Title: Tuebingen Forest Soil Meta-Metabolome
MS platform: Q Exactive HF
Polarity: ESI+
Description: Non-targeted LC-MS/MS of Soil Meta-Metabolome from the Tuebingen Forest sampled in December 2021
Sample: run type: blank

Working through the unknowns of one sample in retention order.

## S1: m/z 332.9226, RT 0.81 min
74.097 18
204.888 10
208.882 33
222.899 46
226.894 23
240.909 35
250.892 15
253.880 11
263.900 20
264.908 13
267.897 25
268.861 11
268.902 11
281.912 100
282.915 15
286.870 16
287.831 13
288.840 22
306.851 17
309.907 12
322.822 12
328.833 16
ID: Reads as inorganic or metal-containing ion. Estimated probability 0.80.

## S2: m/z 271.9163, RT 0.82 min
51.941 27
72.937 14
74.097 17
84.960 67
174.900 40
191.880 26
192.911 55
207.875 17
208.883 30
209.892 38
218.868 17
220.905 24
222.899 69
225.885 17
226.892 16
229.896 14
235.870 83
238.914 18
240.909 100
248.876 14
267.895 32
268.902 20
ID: Reads as inorganic or metal-containing ion. Estimated probability 0.80.

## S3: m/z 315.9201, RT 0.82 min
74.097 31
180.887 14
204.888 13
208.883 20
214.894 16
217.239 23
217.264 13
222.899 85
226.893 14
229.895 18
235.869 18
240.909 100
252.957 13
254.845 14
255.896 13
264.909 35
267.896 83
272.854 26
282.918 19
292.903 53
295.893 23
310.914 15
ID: Reads as inorganic or metal-containing ion. Estimated probability 0.80.

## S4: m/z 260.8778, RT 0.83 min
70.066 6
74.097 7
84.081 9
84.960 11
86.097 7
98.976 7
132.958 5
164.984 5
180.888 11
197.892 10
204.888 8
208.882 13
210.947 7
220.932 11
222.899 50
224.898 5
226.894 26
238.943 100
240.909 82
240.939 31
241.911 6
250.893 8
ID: Reads as inorganic or metal-containing ion. Estimated probability 0.80.

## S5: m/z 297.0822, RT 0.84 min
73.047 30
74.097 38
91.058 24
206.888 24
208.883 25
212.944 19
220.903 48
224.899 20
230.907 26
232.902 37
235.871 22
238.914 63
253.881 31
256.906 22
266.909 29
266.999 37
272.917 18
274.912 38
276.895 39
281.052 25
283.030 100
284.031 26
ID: Fragments with one fitting formula: 74.097 C4H12N+. Formula: undetermined. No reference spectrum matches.

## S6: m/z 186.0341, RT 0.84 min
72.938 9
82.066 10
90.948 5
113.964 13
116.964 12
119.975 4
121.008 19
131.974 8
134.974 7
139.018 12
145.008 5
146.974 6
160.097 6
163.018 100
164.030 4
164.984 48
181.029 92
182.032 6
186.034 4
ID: Fragments with one fitting formula: 82.066 C5H8N+. Formula: undetermined. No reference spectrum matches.

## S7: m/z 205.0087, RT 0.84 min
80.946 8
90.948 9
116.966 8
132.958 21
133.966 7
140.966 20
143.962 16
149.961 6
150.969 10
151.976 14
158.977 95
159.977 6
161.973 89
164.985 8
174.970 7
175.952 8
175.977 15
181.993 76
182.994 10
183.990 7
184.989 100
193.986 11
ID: Reads as inorganic or metal-containing ion. Estimated probability 0.80.

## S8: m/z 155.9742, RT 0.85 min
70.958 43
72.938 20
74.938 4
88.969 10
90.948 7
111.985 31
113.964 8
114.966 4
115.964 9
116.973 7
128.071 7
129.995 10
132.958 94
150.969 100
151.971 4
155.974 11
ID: Reads as inorganic or metal-containing ion. Estimated probability 0.80.

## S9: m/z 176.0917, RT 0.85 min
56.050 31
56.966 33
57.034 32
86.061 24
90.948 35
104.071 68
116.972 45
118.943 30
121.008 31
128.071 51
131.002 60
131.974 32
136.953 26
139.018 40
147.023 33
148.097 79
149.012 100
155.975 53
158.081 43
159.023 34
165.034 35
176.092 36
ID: C7H14NO4+; most likely C7H13NO4 as [M+H]+. No structure assigned. Some main peaks are unassigned, so the spectrum may be mixed.

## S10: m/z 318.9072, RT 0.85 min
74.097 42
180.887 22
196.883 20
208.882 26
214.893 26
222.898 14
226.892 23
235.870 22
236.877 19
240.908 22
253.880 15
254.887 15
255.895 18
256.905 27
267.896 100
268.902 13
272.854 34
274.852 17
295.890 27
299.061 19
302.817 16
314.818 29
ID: Reads as inorganic or metal-containing ion. Estimated probability 0.80.

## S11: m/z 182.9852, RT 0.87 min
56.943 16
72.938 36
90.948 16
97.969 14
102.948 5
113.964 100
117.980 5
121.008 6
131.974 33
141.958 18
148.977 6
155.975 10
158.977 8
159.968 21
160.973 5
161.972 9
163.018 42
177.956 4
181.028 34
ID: Reads as inorganic or metal-containing ion. Estimated probability 0.80.

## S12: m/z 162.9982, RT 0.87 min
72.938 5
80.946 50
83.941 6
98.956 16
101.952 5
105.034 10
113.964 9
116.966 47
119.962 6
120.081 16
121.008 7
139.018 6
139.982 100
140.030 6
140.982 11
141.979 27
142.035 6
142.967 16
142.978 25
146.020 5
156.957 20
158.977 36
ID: Reads as inorganic or metal-containing ion. Estimated probability 0.65.

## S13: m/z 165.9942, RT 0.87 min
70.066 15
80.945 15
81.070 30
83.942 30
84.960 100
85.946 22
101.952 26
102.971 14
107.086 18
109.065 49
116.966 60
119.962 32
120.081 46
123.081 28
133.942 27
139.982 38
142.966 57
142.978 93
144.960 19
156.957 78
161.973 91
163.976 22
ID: Reads as inorganic or metal-containing ion. Estimated probability 0.80.

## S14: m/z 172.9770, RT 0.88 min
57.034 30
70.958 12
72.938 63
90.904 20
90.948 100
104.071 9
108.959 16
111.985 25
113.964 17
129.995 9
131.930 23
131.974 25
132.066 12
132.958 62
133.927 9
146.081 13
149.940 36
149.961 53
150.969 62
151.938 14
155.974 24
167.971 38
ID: Reads as inorganic or metal-containing ion. Estimated probability 0.80.

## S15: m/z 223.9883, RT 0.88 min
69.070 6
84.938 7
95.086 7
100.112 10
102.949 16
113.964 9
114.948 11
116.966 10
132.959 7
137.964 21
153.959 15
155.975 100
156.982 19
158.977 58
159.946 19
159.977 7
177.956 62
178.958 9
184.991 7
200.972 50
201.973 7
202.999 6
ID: Reads as inorganic or metal-containing ion. Estimated probability 0.80.

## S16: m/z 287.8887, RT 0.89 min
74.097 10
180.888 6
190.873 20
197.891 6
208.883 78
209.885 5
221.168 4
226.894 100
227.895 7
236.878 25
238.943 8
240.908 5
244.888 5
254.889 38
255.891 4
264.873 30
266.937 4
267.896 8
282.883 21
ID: Reads as inorganic or metal-containing ion. Estimated probability 0.80.

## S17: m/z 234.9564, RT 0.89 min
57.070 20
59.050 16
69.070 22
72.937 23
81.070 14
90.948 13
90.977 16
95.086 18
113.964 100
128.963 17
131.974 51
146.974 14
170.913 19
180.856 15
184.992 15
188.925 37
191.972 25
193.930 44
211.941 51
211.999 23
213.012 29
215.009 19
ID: Reads as inorganic or metal-containing ion. Estimated probability 0.80.

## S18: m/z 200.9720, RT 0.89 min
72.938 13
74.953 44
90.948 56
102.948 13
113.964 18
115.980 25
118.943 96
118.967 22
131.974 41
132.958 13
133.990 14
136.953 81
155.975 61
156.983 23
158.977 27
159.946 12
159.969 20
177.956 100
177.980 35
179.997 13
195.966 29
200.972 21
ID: Reads as inorganic or metal-containing ion. Estimated probability 0.80.

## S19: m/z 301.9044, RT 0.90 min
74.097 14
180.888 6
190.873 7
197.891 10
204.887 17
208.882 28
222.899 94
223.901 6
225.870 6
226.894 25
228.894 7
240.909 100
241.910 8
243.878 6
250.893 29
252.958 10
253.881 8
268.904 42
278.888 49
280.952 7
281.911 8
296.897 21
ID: Reads as inorganic or metal-containing ion. Estimated probability 0.80.

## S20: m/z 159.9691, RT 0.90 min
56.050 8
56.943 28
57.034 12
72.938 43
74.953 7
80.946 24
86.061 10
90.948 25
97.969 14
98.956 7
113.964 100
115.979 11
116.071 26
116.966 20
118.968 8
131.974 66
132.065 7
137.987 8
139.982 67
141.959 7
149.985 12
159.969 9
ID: Reads as inorganic or metal-containing ion. Estimated probability 0.65.

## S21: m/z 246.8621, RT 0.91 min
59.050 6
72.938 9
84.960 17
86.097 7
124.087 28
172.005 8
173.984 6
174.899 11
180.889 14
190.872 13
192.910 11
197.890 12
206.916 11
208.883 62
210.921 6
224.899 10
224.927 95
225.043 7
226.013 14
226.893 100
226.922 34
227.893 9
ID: Reads as inorganic or metal-containing ion. Estimated probability 0.80.

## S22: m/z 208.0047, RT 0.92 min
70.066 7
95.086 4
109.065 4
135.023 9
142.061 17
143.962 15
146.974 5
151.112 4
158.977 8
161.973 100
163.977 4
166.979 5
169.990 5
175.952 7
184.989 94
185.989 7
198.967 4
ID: Formula: undetermined. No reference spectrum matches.
